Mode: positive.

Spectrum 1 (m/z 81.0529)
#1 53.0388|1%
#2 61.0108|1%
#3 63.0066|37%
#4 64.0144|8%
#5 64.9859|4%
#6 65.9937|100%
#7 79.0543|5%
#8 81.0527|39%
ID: Tentative composition C5H6N+. What was isolated is the M+1 isotope of that ion. Observed at 16.7 min.

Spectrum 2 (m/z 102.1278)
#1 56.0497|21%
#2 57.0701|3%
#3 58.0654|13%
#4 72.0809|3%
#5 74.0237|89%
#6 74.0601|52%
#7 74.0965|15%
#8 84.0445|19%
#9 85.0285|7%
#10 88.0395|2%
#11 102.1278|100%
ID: Ion C6H16N+, likely [M+H]+ of C6H15N; structure open. Observed at 16.8 min.

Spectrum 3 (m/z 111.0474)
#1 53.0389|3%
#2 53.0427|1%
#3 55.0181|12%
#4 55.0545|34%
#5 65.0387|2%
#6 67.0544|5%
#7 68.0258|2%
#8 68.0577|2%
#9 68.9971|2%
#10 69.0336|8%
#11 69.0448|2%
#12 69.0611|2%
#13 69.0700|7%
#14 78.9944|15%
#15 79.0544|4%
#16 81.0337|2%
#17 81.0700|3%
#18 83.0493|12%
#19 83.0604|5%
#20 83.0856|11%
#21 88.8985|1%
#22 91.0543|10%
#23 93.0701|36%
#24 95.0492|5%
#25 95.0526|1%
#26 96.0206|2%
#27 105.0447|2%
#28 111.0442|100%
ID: Unassigned. Observed at 16.8 min.

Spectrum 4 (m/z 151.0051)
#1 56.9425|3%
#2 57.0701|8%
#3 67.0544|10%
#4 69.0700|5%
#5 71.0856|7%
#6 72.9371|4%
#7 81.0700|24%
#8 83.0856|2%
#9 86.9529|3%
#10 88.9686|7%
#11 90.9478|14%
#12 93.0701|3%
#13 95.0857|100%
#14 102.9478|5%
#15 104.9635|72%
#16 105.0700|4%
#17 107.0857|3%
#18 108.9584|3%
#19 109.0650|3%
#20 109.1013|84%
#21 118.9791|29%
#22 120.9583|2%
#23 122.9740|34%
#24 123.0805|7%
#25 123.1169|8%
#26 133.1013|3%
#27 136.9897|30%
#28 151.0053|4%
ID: Reads as inorganic or metal-containing ion. (p = 0.80). Observed at 16.8 min.

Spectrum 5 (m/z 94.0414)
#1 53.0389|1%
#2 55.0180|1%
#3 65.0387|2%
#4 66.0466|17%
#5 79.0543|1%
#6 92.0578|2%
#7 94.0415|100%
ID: Mass differences fit CO to 66.0466. By mass alone: 65.0387 C5H5+. Observed at 16.6 min.

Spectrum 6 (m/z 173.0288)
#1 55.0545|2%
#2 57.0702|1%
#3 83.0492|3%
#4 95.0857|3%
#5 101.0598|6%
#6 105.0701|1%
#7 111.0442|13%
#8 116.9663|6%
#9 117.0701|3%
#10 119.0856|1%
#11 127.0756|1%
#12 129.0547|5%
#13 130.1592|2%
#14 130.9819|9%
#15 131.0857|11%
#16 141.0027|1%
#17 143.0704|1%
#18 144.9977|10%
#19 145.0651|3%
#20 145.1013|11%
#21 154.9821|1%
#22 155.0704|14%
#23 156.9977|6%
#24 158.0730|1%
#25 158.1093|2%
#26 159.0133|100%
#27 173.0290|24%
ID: Mass differences fit C2H4 to 144.9977. By mass alone: 111.0442 C6H7O2+, 101.0598 C5H9O2+. Observed at 16.8 min.

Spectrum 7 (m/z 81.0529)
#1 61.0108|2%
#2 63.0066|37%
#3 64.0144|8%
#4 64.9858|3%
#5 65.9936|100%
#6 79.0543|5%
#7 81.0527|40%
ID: Tentative composition C5H6N+. What was isolated is the M+1 isotope of that ion. Observed at 16.8 min.

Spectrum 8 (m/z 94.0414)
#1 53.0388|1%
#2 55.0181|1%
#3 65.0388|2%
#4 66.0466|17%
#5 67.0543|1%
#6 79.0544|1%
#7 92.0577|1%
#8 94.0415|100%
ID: Mass differences fit CO to 66.0466. By mass alone: 65.0388 C5H5+, 53.0388 C4H5+. Observed at 16.8 min.

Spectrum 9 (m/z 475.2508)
#1 331.2090|14% C15H32NaO6+
#2 403.2303|100% C18H36NaO8+
#3 475.2517|70% precursor
ID: Ion C21H40NaO10+, likely [M+Na]+ of C21H40O10; structure open. Likely class: Carboxylic acids and derivatives. (p = 0.84). Observed at 16.9 min.

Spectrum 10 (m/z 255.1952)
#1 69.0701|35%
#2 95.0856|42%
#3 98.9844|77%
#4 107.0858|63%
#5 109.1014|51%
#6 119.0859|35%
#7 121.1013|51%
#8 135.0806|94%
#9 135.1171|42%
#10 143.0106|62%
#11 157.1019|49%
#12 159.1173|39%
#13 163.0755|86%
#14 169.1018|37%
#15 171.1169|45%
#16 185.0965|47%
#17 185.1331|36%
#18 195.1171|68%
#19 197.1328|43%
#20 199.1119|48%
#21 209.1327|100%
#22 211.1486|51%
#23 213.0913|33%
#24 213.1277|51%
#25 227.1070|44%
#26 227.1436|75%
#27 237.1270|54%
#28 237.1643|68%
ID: Ion C15H27O3+, likely [M+H]+ of C15H26O3; structure open. Observed at 16.7 min.

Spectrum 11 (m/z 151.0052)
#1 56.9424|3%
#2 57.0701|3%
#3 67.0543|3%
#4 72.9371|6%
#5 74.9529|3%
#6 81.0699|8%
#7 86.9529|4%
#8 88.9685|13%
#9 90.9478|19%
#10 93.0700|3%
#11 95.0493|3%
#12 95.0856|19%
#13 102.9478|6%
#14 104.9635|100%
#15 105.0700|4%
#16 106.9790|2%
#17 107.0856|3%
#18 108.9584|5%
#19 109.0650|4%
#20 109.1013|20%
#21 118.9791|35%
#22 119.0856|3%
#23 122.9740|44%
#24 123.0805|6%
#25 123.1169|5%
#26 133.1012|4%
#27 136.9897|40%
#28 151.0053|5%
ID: Reads as inorganic or metal-containing ion. (p = 0.80). Observed at 16.6 min.

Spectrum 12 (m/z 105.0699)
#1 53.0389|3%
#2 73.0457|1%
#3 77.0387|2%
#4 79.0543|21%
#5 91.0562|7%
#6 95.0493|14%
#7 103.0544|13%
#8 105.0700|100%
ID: Composition C8H9+; not identified further. Observed at 16.7 min.

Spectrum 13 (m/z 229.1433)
#1 91.0544|8% C7H7+
#2 95.0856|12% C7H11+
#3 97.0650|6% C6H9O+
#4 105.0337|18% C7H5O+
#5 105.0701|5% C8H9+
#6 109.1014|79% C8H13+
#7 119.0858|17% C9H11+
#8 137.0963|100% C9H13O+
#9 143.0857|6% C11H11+
#10 155.0856|12%
#11 157.1014|7% C12H13+
#12 159.0806|7% C11H11O+
#13 159.1170|6%
#14 165.0912|32% C10H13O2+
#15 169.1016|6%
#16 169.1225|92% C10H17O2+
#17 173.0962|6%
#18 173.1326|6%
#19 179.1070|11% C11H15O2+
#20 183.1171|28%
#21 185.1327|5%
#22 187.1120|8%
#23 197.1175|9% C11H17O3+
#24 201.0911|5%
#25 201.1278|11%
#26 211.1119|27%
#27 211.1486|5%
#28 229.1421|14% precursor
ID: Ion C12H21O4+, likely [M+H]+ of C12H20O4; structure open. (p = 0.80). Observed at 16.6 min.
Possible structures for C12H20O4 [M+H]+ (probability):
  7% COC(=O)C1CCC(C)(C(=O)OC)C1(C)C
  5% 1,10-dimethyl ester-2-decenedioic acid, COC(=O)C=CCCCCCCC(=O)OC
  88% other

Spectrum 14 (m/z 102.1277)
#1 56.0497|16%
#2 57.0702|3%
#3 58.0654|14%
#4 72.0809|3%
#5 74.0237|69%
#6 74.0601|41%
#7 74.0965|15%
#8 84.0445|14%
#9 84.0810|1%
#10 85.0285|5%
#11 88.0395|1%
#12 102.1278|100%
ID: Ion C6H16N+, likely [M+H]+ of C6H15N; structure open. Observed at 16.6 min.

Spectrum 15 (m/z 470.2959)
#1 57.0337|3%
#2 59.0494|80% C3H7O+
#3 69.0699|2%
#4 73.0285|1%
#5 85.0648|2%
#6 87.0442|11% C4H7O2+
#7 89.0598|2%
#8 99.0805|1%
#9 103.0392|5% C4H7O3+
#10 103.0755|19% C5H11O2+
#11 115.0755|3%
#12 117.0547|5% C5H9O3+
#13 117.0911|12% C6H13O2+
#14 131.0704|100% C6H11O3+
#15 133.0860|2%
#16 175.1327|3%
#17 189.1122|2%
ID: Ion C21H44NO10+, likely [M+NH4]+ of C21H40O10; structure open. (p = 0.82). Observed at 16.8 min.

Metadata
Acquired on: Q Exactive HF
Method: LC-HRMS Q Exactive HF, positive mode
Material: river surface water
Setting: river, Luxembourg monitoring
Extract: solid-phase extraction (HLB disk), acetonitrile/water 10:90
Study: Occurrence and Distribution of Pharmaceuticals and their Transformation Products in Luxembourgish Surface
